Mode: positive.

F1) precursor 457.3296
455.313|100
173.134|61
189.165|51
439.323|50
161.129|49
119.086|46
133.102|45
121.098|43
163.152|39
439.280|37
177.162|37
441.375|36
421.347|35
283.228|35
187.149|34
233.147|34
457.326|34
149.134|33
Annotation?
Tentative composition C29H45O4+. This scan alone may not settle the call. tR 6.4 min.

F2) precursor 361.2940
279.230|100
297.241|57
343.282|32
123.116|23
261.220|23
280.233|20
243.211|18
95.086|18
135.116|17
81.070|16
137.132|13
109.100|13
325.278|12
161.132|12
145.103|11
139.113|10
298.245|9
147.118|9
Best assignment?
Ion C20H41O5+, likely [M+H]+ of C20H40O5; structure open. Likely class: Fatty Acyls. This scan alone may not settle the call. Confidence 0.93. tR 6.3 min.
Ranked candidates for C20H40O5 [M+H]+: 12-ethoxy-9,13-dihydroxyoctadecanoic acid, CCCCCC(O)C(CCC(O)CCCCCCCC(=O)O)OCC, p=0.12; ethyl 9,10,18-trihydroxyoctadecanoate, CCOC(=O)CCCCCCCC(O)C(O)CCCCCCCCO, p=0.10; ethyl 9,10,12-trihydroxyoctadecanoate, CCCCCCC(O)CC(O)C(O)CCCCCCCC(=O)OCC, p=0.05; CCOC(CCCCCCCC(=O)O)C(O)CCCCCCCCO (in silico), p=0.04; something else, p=0.69
Peak formulas, by exact mass: 81.070 C6H9+; 95.086 C7H11+; 123.116 C9H15+; 137.132 C10H17+; 161.132 C12H17+; 243.211 C18H27+; 279.230 C18H31O2+; 297.241 C18H33O3+

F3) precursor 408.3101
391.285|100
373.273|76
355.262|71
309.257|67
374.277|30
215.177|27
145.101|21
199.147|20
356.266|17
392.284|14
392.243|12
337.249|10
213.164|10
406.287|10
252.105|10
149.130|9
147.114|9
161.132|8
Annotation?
[M+NH4]+ of C24H38O4; best candidate, uncertain: 12-Ketolithocholic acid, CC(CCC(=O)O)C1CCC2C3CCC4CC(O)CCC4(C)C3CC(=O)C12C. Likely class: Steroids and steroid derivatives. Confidence 0.55. tR 6.3 min.
Ranked candidates for C24H38O4 [M+NH4]+: 12-Ketolithocholic acid, CC(CCC(=O)O)C1CCC2C3CCC4CC(O)CCC4(C)C3CC(=O)C12C, p=0.55; 7beta-Hydroxy-12-oxo-5beta-cholan-24-oic Acid, CC(CCC(=O)O)C1CCC2C3C(O)CC4CCCCC4(C)C3CC(=O)C12C, p=0.07; 3a,7k-chenodeoxy-cholic-acid, CC(CCC(=O)O)C1CCC2C3C(=O)CC4CC(O)CCC4(C)C3CCC12C, p=0.06; something else, p=0.32
Peak formulas, by exact mass: 145.101 C11H13+; 161.132 C12H17+; 199.147 C15H19+; 213.164 C16H21+; 309.257 C23H33+; 355.262 C24H35O2+; 373.273 C24H37O3+; 391.285 C24H39O4+

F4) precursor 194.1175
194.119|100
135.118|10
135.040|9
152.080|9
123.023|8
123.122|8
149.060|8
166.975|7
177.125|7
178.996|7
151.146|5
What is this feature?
Tentative composition C11H16NO2+. tR 6.4 min.

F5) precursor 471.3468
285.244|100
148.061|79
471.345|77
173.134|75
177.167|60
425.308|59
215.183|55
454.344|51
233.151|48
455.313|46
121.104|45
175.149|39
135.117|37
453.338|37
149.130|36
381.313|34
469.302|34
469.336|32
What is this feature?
Composition C30H47O4+; not identified further. tR 6.4 min.

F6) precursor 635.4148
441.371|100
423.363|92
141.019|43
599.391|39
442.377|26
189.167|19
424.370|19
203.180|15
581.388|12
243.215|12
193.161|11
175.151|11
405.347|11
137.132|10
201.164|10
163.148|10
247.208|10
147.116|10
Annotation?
Ion C36H59O9+, likely [M+H]+ of C36H58O9; structure open. Confidence 0.73. tR 6.5 min.
Peak formulas, by exact mass: 137.132 C10H17+; 141.019 C6H5O4+; 147.116 C11H15+; 163.148 C12H19+; 201.164 C15H21+; 203.180 C15H23+; 423.363 C30H47O+; 424.370 C30H48O+•; 441.371 C30H49O2+; 599.391 C36H55O7+

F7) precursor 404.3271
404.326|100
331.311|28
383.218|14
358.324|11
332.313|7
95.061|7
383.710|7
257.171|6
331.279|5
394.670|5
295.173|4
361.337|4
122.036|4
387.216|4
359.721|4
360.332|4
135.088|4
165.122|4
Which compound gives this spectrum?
Composition C24H42N3O2+; not identified further. This scan alone may not settle the call. tR 6.5 min.

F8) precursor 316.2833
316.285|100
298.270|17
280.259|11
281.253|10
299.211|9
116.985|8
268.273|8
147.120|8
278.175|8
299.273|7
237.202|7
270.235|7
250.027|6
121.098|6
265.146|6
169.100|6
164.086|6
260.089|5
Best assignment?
Composition C18H38NO3+; not identified further. This scan alone may not settle the call. tR 6.4 min.

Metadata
Organism: Mus musculus
Acquired on: maXis
Study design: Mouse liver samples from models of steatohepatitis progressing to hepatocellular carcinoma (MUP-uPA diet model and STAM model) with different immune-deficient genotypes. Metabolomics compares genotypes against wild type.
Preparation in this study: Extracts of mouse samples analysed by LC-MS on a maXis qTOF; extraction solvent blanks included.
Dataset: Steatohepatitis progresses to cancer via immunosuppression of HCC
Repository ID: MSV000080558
